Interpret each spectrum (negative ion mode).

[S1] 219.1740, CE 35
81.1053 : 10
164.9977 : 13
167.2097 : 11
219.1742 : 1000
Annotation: Tentative composition C15H23O-. Observed at 1559 s.

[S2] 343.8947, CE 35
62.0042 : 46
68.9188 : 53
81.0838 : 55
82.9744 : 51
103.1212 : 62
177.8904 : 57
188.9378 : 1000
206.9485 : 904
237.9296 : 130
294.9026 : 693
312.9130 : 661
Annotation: Reads as inorganic or metal-containing ion. Observed at 1576 s.

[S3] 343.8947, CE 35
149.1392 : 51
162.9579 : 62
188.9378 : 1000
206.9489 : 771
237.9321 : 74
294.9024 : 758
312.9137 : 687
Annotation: Reads as inorganic or metal-containing ion. Observed at 1552 s.

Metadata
Species: Mus musculus
Acquired on: Thermo Q Exactive Orbitrap
Material: placenta
Method: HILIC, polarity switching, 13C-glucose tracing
Genotype: Akita (diabetic dam)
Sample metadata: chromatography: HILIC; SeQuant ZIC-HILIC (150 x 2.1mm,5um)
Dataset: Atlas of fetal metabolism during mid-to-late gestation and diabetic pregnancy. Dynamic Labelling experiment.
